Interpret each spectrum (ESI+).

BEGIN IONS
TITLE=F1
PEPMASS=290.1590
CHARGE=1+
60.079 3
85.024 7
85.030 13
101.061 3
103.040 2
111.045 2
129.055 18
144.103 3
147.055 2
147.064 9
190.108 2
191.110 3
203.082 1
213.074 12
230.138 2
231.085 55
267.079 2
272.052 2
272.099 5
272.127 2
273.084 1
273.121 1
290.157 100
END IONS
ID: Tentatively the lipid CAR 6:1;O2 (C13H23NO6, [M+H]+). This scan alone may not settle the call. Eluted at 1.4 min.
Peak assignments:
- 290.157 C13H24NO6+ precursor
- 231.085 C10H15O6+ loss of C3H9N
- 213.074 C10H13O5+ loss of C3H11NO
- 147.064 C6H11O4+
- 129.055 C9H7N+•

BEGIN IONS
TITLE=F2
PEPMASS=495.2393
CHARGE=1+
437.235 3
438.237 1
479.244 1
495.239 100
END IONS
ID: Ion formula probably C20H40NaO12+. Eluted at 3.4 min.
Peak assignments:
- 495.239 C20H40NaO12+ precursor
- 437.235 C20H37O10+ loss of H3NaO2

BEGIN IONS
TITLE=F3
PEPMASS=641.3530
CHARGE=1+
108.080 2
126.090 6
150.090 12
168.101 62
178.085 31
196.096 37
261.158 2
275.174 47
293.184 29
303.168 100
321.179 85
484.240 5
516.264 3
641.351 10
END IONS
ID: Ion formula probably C34H49N4O8+. Another ion of the same compound would help confirm this. Eluted at 5.3 min.
Peak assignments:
- 641.351 C34H49N4O8+ precursor
- 484.240 C26H34N3O6+
- 321.179 C17H25N2O4+
- 303.168 C17H23N2O3+
- 293.184 C16H25N2O3+
- 275.174 C16H23N2O2+
- 196.096 C10H14NO3+
- 178.085 C10H12NO2+
- 168.101 C9H14NO2+
- 150.090 C9H12NO+
- 126.090 C7H12NO+

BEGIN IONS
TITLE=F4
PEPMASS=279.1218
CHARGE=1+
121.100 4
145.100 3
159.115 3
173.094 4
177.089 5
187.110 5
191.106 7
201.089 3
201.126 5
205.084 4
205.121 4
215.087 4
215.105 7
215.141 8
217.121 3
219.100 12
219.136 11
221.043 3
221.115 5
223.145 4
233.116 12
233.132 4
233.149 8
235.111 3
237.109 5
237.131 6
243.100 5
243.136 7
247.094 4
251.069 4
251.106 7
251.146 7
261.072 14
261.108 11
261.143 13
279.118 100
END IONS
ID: The ion is C15H19O5+. This scan alone may not settle the call. Eluted at 5.6 min.
Peak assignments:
- 279.118 C15H19O5+ precursor
- 247.094 C14H15O4+ loss of CH4O
- 243.100 C15H15O3+ loss of 2 H2O
- 237.109 C13H17O4+ loss of C2H2O
- 233.116 C14H17O3+ loss of CH2O2
- 221.043 C11H9O5+ loss of C4H10
- 219.100 C13H15O3+ loss of C2H4O2
- 217.121 C14H17O2+ loss of CH2O3
- 215.105 C14H15O2+ loss of CH2O2 + H2O
- 205.121 C13H17O2+ loss of C2H2O3
- 205.084 C12H13O3+ loss of C3H6O2
- 201.126 C14H17O+ loss of CH2O4
- 201.089 C13H13O2+ loss of C2H6O3
- 191.106 C12H15O2+ loss of C3H4O3
- 187.110 C13H15O+ loss of C2H4O4
- 177.089 C11H13O2+
- 173.094 C12H13O+
- 159.115 C12H15+
- 145.100 C11H13+
- 121.100 C9H13+

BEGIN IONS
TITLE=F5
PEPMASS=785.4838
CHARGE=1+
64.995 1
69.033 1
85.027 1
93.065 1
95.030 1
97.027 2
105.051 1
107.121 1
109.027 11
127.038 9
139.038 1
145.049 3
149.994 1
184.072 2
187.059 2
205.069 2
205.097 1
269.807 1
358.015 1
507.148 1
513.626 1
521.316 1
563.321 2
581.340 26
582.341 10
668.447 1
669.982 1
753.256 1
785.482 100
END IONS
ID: Low-mass fragments fit 145.049 C6H9O4+, 139.038 C7H7O3+, 127.038 C6H7O3+, 109.027 C6H5O2+, 97.027 C5H5O2+. Eluted at 6.2 min.

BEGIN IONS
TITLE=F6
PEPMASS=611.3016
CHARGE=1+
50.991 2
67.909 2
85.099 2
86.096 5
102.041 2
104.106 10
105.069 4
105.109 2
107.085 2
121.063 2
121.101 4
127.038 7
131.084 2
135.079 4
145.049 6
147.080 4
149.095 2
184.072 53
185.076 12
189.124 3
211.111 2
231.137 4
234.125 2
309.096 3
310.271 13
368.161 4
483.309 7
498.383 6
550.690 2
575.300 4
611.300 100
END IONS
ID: Low-mass fragments fit 145.049 C6H9O4+, 135.079 C9H11O+, 127.038 C6H7O3+, 105.069 C8H9+, 104.106 C5H14NO+, 86.096 C5H12N+. Possible markers: 104.106 (choline). Eluted at 7.1 min.

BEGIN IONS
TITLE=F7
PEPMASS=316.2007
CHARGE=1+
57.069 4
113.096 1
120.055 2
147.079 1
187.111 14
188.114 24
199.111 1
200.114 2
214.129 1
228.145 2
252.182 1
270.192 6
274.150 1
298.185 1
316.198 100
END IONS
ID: Low-mass fragments fit 120.055 C6H6N3+, 57.069 C4H9+. Eluted at 9.1 min.

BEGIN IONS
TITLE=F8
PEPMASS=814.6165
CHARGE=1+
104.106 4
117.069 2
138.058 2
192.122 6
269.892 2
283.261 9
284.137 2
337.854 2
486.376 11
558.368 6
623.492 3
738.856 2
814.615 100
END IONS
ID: Low-mass fragments fit 117.069 C9H9+, 104.106 C5H14NO+. Possible markers: 104.106 (choline). Eluted at 13.0 min.

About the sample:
Source given for the study: environmental samples
Mass spectrometer: LTQ Orbitrap Elite
Study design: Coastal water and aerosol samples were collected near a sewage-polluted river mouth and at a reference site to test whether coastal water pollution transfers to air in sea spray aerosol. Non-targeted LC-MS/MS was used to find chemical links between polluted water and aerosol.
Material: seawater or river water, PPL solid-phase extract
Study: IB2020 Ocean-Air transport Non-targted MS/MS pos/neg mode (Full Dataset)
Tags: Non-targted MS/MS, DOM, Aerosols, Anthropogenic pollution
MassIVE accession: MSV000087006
